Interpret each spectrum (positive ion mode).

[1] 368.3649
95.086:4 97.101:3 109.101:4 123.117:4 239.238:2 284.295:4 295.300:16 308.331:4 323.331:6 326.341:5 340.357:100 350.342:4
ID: Formula candidates: C22H46N3O+, score 0.29. tR 1831 s.

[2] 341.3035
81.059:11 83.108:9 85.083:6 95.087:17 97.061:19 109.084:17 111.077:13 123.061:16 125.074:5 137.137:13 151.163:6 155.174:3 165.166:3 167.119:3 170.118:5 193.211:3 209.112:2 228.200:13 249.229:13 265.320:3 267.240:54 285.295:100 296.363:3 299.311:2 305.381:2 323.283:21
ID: Ion formula probably C21H41O3+. A better scan would help confirm this. Some main peaks are unassigned, so the spectrum may be mixed. tR 1837 s.

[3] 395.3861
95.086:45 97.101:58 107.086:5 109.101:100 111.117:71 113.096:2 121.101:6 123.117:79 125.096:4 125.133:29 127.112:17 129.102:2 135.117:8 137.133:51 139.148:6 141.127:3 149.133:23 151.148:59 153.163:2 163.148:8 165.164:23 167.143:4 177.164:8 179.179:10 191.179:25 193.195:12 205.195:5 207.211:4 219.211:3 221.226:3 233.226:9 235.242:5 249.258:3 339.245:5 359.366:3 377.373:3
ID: Ion formula probably C26H51O2+. A better scan would help confirm this. Confidence 0.81. tR 1843 s.

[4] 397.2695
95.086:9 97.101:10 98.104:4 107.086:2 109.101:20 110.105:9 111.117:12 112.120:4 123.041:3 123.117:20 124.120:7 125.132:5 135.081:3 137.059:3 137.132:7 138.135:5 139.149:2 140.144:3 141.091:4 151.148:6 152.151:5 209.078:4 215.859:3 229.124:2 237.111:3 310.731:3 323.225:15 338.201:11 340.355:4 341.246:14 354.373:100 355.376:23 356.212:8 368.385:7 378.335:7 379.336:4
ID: Fragments with one fitting formula: 123.117 C9H15+, 111.117 C8H15+, 109.101 C8H13+. tR 1846 s.

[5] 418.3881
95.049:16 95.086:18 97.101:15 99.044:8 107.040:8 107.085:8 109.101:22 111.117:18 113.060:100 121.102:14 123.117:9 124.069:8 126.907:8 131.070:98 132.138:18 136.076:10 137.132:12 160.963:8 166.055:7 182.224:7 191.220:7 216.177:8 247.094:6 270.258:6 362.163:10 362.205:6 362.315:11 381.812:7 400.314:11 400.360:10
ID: Fragments with one fitting formula: 132.138 C7H18NO+, 111.117 C8H15+, 109.101 C8H13+. Formula candidates: C24H52NO4+, score 0.40. tR 1848 s.

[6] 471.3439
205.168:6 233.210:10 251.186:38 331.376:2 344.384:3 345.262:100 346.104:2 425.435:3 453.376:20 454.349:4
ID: Ion formula probably C30H47O4+. A better scan would help confirm this. Some main peaks are unassigned, so the spectrum may be mixed. tR 1862 s.

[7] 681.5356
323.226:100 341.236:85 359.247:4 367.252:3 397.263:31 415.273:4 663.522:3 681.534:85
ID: Formula candidates: C37H79O6P2+, score 0.60. Top candidate: [M+H]+ of C37H78O6P2. tR 1863 s.

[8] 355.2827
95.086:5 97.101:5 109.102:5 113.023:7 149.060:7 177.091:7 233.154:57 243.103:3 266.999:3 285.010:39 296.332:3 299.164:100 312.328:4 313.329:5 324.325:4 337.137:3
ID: Fragments with one fitting formula: 113.023 C5H5O3+, 95.086 C7H11+. tR 1873 s.

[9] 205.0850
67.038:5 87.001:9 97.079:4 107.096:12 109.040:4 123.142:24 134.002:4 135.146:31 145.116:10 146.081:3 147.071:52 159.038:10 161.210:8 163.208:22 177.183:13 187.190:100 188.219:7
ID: Ion formula probably C12H13O3+. A better scan would help confirm this. Some main peaks are unassigned, so the spectrum may be mixed. tR 1897 s.

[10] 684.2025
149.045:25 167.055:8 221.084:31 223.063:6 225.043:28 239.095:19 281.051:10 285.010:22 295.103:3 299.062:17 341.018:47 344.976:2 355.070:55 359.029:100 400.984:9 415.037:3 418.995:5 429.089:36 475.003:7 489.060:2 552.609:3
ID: Likely siloxane background ion. Confidence 0.95. tR 1908 s.

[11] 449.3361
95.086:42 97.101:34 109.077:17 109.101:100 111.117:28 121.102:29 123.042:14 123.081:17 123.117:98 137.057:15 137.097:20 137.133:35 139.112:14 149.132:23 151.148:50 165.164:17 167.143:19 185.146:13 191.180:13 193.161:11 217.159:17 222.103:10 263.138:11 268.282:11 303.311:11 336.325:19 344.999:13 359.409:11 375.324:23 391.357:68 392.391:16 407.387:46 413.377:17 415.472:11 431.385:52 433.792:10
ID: Fragments with one fitting formula: 151.148 C11H19+, 123.117 C9H15+, 109.101 C8H13+. tR 1917 s.

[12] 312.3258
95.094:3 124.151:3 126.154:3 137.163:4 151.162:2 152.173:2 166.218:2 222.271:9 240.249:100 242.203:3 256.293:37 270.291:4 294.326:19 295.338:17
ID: Ion formula probably C20H42NO+. A better scan would help confirm this. Some main peaks are unassigned, so the spectrum may be mixed. tR 1924 s.

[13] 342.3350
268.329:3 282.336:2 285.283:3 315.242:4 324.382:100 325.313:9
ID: The ion is C21H44NO2+. A better scan would help confirm this. Some main peaks are unassigned, so the spectrum may be mixed. tR 1932 s.

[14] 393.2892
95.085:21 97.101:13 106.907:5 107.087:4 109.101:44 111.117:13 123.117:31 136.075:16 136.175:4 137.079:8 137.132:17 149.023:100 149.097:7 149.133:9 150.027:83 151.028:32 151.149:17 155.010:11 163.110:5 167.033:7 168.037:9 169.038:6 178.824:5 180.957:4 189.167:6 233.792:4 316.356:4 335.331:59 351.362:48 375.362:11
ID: Fragments with one fitting formula: 123.117 C9H15+, 109.101 C8H13+, 95.085 C7H11+. tR 1934 s.

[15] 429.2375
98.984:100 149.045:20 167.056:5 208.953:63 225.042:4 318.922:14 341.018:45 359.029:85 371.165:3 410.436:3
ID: Likely siloxane background ion. A better scan would help confirm this. Confidence 0.87. tR 1942 s.

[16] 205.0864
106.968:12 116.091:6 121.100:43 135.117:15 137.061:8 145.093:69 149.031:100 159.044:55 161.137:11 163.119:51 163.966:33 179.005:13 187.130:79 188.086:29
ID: Mass differences fit C2H6O to 159.044. The ion is C12H13O3+. A better scan would help confirm this. Some main peaks are unassigned, so the spectrum may be mixed. tR 1964 s.

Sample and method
Source: Homo sapiens
Acquired on: LTQ Orbitrap Velos
Preparation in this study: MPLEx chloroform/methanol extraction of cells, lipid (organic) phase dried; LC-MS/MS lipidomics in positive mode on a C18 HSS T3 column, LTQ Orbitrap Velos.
Sample: time: 12 h; material: primary lung fibroblasts; treatment: mock infection (control); method: lipidomics LC-MS/MS, HSST3 column, positive mode
Data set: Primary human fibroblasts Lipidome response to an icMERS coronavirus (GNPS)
